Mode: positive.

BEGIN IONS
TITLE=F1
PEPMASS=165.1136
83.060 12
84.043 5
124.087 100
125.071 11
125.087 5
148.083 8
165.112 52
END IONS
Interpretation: Composition C8H13N4+; not identified further. This scan alone may not settle the call. Confidence 0.98. RT 9.6 min.
Assigned peaks: 165.112: C8H13N4+ precursor; 124.087: C6H10N3+ (C2H3N lost); 83.060: C4H7N2+ (C4H6N2 lost)

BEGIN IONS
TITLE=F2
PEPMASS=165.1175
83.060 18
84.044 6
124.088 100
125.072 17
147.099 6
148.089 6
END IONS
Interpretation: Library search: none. Formula: undetermined. RT 9.7 min.

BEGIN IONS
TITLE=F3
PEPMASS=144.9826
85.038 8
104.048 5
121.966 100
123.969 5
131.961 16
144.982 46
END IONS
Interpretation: Reads as inorganic or metal-containing ion. Confidence 0.80. RT 9.7 min.

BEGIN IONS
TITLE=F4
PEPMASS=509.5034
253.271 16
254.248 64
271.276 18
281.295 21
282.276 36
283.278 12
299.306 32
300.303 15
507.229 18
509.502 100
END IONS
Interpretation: Ion formula probably C32H65N2O2+. This scan alone may not settle the call. RT 9.7 min.

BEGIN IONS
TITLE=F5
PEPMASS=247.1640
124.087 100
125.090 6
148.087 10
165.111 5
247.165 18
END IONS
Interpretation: The ion at 124.087 would be the monomer if this is a proton-bound dimer. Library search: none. Formula: undetermined. Small ions: 124.087 C6H10N3+. RT 9.8 min.

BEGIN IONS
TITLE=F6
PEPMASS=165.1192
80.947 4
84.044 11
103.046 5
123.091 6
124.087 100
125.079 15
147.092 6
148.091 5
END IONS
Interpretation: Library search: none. Formula: undetermined. RT 9.8 min.

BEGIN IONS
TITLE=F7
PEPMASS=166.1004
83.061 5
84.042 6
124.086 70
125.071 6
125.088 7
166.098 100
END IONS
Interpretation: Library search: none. Formula: undetermined. RT 9.8 min.

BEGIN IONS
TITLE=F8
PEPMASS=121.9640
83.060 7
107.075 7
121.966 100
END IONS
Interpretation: Reads as inorganic or metal-containing ion. This scan alone may not settle the call. Confidence 0.76. RT 9.8 min.

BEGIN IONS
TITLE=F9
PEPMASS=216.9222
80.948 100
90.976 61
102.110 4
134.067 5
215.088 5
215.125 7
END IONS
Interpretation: Reads as inorganic or metal-containing ion. Confidence 0.80. RT 9.9 min.

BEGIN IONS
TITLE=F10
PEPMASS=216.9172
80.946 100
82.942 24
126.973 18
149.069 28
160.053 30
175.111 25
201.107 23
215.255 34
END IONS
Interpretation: Reads as inorganic or metal-containing ion. This scan alone may not settle the call. Confidence 0.75. RT 10.0 min.

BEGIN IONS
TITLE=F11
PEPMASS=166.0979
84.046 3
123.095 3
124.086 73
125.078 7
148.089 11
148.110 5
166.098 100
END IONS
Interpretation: Likely formula C8H11N3O ([M+H]+, ion C8H12N3O+). This scan alone may not settle the call. Confidence 0.85. RT 10.1 min.
Chance of each structure for C8H11N3O [M+H]+: N-(2,5-dimethylpyrimidin-4-yl)acetamide, CC(=O)Nc1nc(C)ncc1C (in silico) 0.06; N-(2,6-dimethylpyrimidin-4-yl)acetamide, CC(=O)Nc1cc(C)nc(C)n1 (in silico) 0.05; N-(4,6-dimethylpyrimidin-2-yl)acetamide, CC(=O)Nc1nc(C)cc(C)n1 0.05; not listed 0.84
Assigned peaks: 166.098: C8H12N3O+ precursor; 124.086: C6H10N3+ (C2H2O lost)

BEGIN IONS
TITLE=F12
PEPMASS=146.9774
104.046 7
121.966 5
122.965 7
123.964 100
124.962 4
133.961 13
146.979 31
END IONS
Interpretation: Reads as inorganic or metal-containing ion. Confidence 0.80. RT 10.2 min.

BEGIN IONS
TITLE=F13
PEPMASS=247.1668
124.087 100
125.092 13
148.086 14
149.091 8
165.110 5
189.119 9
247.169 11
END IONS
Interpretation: Ion formula probably C12H19N6+. This scan alone may not settle the call. Confidence 0.90. RT 10.2 min.
Assigned peaks: 148.086: C8H10N3+ (C4H9N3 lost); 124.087: C6H10N3+ (C6H9N3 lost)

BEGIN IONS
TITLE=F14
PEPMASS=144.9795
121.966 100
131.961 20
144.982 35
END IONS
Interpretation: Reads as inorganic or metal-containing ion. Confidence 0.80. RT 10.2 min.

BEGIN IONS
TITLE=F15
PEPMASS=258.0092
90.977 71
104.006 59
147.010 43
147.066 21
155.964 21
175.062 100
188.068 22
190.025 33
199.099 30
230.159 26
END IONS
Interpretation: Reads as inorganic or metal-containing ion. This scan alone may not settle the call. Confidence 0.62. RT 10.3 min.

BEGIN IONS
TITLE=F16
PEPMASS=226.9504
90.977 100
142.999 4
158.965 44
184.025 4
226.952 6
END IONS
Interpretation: Reads as inorganic or metal-containing ion. Confidence 0.80. RT 10.3 min.

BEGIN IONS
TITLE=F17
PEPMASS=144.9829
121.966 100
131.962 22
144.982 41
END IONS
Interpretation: Reads as inorganic or metal-containing ion. Confidence 0.80. RT 10.4 min.

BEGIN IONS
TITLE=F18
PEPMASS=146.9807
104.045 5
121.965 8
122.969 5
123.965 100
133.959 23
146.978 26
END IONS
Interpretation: Reads as inorganic or metal-containing ion. Confidence 0.80. RT 10.5 min.

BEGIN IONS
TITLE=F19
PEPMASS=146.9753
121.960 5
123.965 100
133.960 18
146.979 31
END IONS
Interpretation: Reads as inorganic or metal-containing ion. Confidence 0.80. RT 10.5 min.

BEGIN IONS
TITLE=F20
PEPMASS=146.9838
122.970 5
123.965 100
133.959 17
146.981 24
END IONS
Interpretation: Reads as inorganic or metal-containing ion. Confidence 0.80. RT 10.5 min.

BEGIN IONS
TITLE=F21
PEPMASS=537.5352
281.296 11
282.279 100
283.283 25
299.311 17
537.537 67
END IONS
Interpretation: Likely formula C34H68N2O2 ([M+H]+, ion C34H69N2O2+). This scan alone may not settle the call. Confidence 0.93. RT 10.5 min.
Chance of each structure for C34H68N2O2 [M+H]+: N-[2-(hexadecanoylamino)ethyl]hexadecanamide, CCCCCCCCCCCCCCCC(=O)NCCNC(=O)CCCCCCCCCCCCCCC 0.45; not listed 0.55
Assigned peaks: 537.537: C34H69N2O2+ precursor; 282.279: C18H36NO+

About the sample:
Organism or sample type: Homo sapiens
Instrument: maXis
Study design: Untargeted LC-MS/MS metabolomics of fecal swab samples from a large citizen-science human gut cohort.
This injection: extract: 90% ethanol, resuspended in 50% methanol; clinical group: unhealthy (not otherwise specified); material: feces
Title: AmericanGut3K dataset
